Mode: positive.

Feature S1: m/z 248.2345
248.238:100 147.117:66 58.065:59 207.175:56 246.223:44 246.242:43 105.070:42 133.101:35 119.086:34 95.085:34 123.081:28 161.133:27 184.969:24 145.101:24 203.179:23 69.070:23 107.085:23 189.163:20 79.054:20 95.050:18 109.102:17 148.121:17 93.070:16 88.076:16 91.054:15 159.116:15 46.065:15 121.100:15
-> Mass differences fit C2H7N to 203.179, C3H9N to 189.163. Peaks explained: 147.117 C11H15+, 133.101 C10H13+, 119.086 C9H11+, 105.070 C8H9+, 95.085 C7H11+, 58.065 C3H8N+. Ion formula probably C17H30N+. Estimated probability 0.82. Eluted at 6.6 min.

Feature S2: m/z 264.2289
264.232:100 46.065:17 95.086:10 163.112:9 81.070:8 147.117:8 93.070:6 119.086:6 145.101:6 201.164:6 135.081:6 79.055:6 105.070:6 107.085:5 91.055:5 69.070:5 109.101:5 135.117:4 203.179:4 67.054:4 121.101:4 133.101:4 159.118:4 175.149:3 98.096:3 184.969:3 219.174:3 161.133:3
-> Mass differences fit C2H7N to 219.174. Fragment formulas: 163.112 C11H15O+, 95.086 C7H11+, 81.070 C6H9+, 46.065 C2H8N+. Ion formula probably C17H30NO+. Estimated probability 0.78. Eluted at 6.0 min.

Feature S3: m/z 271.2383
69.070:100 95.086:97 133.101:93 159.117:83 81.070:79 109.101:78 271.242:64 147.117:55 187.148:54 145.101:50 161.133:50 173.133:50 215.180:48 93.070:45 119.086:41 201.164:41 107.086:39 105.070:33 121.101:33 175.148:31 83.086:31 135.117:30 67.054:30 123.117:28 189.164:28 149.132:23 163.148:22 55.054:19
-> Peaks explained: 159.117 C12H15+, 133.101 C10H13+, 95.086 C7H11+, 69.070 C5H9+. Ion formula probably C20H31+. Estimated probability 0.80. Eluted at 8.5 min.

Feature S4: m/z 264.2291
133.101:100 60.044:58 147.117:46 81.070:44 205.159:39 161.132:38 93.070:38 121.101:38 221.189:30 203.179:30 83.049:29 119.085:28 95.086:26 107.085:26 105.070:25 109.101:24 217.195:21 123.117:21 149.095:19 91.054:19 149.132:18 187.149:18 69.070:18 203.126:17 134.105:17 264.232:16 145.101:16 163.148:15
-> Ion formula probably C17H30NO+. Estimated probability 0.78. Eluted at 7.2 min.

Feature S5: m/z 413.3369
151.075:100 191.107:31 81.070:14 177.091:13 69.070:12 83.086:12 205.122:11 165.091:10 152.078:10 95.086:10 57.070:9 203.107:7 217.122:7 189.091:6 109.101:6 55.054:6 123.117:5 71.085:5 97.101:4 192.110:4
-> Assigned ions: 191.107 C12H15O2+, 177.091 C11H13O2+, 151.075 C9H11O2+, 83.086 C6H11+, 81.070 C6H9+, 69.070 C5H9+. [M+H]+ of C28H44O2; a weak lead is CC(C)=CCCC(C)CCCC(C)=CCCC1(C)CCc2cc(O)c(C)c(C)c2O1 or something close to it. Likely class: Prenol lipids. Estimated probability 0.51. Eluted at 10.1 min.
Chance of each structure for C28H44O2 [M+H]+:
  CC(C)=CCCC(C)CCCC(C)=CCCC1(C)CCc2cc(O)c(C)c(C)c2O1, p=0.31
  CC(=CCCC1(C)CCc2c(C)c(O)cc(C)c2O1)CCC=C(C)CCCC(C)C, p=0.18
  C=CC(C(C)CCC=C(C)CCCC(C)C)C1(C)CCc2c(C)c(O)cc(C)c2O1, p=0.04
  other, p=0.47

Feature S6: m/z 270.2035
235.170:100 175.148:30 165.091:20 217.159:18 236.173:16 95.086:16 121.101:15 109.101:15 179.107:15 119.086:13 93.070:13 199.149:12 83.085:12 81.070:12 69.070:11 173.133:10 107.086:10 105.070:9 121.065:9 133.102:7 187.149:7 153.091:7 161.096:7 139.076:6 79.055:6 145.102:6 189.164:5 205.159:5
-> Mass differences fit H2O + NH3 to 235.170. Ion formula probably C15H28NO3+. This ion alone may not settle the call. Estimated probability 0.55. Eluted at 7.6 min.

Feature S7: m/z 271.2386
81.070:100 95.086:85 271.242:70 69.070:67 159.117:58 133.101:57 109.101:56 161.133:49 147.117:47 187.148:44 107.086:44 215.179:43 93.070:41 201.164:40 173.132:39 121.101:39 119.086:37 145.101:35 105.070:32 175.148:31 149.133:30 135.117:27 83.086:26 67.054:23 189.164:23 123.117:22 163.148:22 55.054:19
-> Mass differences fit C4H8 to 215.179. Main product ions: 95.086 C7H11+, 81.070 C6H9+. Ion formula probably C20H31+. Estimated probability 0.80. Eluted at 8.5 min.

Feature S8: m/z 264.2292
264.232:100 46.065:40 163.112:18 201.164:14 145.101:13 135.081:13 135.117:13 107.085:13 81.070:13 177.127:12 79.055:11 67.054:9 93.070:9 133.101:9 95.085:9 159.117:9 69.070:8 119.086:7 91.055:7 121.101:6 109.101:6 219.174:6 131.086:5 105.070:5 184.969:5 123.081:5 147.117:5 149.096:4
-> Mass differences fit C2H7N to 219.174. Ion formula probably C17H30NO+. Estimated probability 0.78. Eluted at 6.1 min.

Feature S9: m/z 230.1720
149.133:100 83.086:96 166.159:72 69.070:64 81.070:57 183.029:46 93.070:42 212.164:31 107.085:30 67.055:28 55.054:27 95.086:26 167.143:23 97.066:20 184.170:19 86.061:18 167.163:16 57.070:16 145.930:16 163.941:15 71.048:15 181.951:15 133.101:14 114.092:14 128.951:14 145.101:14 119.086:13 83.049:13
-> Mass differences fit H2O to 212.164. Peaks explained: 166.159 C11H20N+, 149.133 C11H17+, 93.070 C7H9+, 83.086 C6H11+, 81.070 C6H9+, 69.070 C5H9+. Ion formula probably C12H24NO3+. Estimated probability 0.86. Eluted at 6.7 min.

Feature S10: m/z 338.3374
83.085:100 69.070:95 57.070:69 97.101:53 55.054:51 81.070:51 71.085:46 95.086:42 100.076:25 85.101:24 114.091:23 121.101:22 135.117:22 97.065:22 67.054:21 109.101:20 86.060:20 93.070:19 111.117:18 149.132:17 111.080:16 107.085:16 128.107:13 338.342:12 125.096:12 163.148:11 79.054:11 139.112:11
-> Assigned ions: 97.101 C7H13+, 83.085 C6H11+, 69.070 C5H9+, 57.070 C4H9+. A weak lead: FA 22:1 amide, C22H43NO, [M+H]+. Estimated probability 0.51. Eluted at 10.9 min.

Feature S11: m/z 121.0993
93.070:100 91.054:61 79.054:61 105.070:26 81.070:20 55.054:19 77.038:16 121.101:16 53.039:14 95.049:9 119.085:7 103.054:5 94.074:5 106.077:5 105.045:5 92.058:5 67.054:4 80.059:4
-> Mass differences fit C2H4 to 93.070, C3H6 to 79.054, C5H8 to 53.039. Ion formula probably C9H13+. This scan alone may not settle the call. Estimated probability 0.77. Eluted at 9.6 min.

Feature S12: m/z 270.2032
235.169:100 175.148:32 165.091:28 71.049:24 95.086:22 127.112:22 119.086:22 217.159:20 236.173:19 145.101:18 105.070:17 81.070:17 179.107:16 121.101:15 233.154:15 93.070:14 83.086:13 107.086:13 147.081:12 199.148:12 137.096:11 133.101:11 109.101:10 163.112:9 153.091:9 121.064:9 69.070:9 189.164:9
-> Mass differences fit H2O + NH3 to 235.169. Ion formula probably C15H28NO3+. This ion alone may not settle the call. Estimated probability 0.52. Eluted at 7.5 min.

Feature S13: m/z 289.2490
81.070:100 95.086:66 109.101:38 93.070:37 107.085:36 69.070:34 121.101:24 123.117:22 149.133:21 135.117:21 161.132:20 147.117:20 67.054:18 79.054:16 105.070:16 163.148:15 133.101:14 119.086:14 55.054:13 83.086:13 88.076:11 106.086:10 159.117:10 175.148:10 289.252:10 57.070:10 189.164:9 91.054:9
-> Ion C20H33O+, likely [M+H-H2O]+ of C20H34O2; structure open. This scan alone may not settle the call. Estimated probability 0.72. Eluted at 8.6 min.

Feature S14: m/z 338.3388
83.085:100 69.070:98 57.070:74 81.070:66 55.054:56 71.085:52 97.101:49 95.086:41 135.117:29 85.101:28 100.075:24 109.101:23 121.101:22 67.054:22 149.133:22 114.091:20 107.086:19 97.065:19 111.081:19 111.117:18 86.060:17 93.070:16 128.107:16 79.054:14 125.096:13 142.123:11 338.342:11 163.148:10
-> Assigned ions: 83.085 C6H11+, 81.070 C6H9+, 71.085 C5H11+, 69.070 C5H9+, 57.070 C4H9+, 55.054 C4H7+. A weak lead: FA 22:1 amide, C22H43NO, [M+H]+. Estimated probability 0.51. Eluted at 11.0 min.

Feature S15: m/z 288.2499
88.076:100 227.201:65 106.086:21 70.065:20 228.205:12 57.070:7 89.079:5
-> Fragments: 227.201 C14H27O2+, 88.076 C4H10NO+. [M+H]+ of C16H33NO3; a weak lead is Lauryl diethanolamide, CCCCCCCCCCCC(=O)N(CCO)CCO or something close to it. Estimated probability 0.60. Eluted at 7.3 min.
Chance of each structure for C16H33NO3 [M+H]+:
  Lauryl diethanolamide, CCCCCCCCCCCC(=O)N(CCO)CCO, p=0.60
  2-(2-hydroxyethylamino)ethyl dodecanoate, CCCCCCCCCCCC(=O)OCCNCCO, p=0.06
  other, p=0.34

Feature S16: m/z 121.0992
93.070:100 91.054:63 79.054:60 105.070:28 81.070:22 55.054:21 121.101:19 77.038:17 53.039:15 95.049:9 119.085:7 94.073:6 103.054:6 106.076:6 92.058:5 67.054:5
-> Mass differences fit C2H4 to 93.070, C3H6 to 79.054, C5H8 to 53.039. Ion formula probably C9H13+. This scan alone may not settle the call. Estimated probability 0.80. Eluted at 9.5 min.

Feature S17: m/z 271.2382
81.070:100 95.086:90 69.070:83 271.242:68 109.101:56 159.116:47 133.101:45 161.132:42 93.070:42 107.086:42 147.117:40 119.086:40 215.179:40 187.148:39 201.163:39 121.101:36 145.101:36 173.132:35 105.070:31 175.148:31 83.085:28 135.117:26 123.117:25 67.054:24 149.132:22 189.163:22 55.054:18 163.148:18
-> Mass differences fit C4H8 to 215.179. Peaks explained: 95.086 C7H11+, 81.070 C6H9+, 69.070 C5H9+. Ion formula probably C20H31+. Estimated probability 0.80. Eluted at 9.8 min.

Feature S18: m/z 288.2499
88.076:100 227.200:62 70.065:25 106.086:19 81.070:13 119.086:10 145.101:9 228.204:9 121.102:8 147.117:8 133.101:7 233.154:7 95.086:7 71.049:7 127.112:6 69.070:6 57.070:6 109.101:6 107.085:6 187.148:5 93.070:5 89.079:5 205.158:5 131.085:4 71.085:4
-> Main product ions: 227.200 C14H27O2+, 119.086 C9H11+, 106.086 C4H12NO2+, 88.076 C4H10NO+, 81.070 C6H9+, 70.065 C4H8N+. [M+H]+ of C16H33NO3; a weak lead is Lauryl diethanolamide, CCCCCCCCCCCC(=O)N(CCO)CCO or something close to it. Estimated probability 0.61. Eluted at 7.4 min.
Chance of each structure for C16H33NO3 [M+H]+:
  Lauryl diethanolamide, CCCCCCCCCCCC(=O)N(CCO)CCO, p=0.22
  other, p=0.78

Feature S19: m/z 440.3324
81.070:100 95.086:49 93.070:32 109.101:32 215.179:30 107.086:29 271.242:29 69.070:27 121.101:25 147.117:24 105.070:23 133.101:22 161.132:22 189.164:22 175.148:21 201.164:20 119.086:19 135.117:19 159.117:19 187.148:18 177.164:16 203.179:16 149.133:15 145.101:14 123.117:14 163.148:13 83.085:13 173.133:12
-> Ion C25H46NO5+, likely [M+NH4]+ of C25H42O5; structure open. This ion alone may not settle the call. Estimated probability 0.71. Eluted at 9.5 min.

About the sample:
Organism: Taonia atomaria
Acquired on: LCMS q-TOF
Preparation in this study: Thallus parts dipped 5 s in MeOH, dried under N2, redissolved in MeOH; UHPLC Kinetex Phenyl-Hexyl column, Bruker QToF Impact II, positive ESI.
Run details: extract: methanol surface dip (5 s); material: thallus surface
Data set: Taonia atomaria intrathallE project LCMS pos
Repository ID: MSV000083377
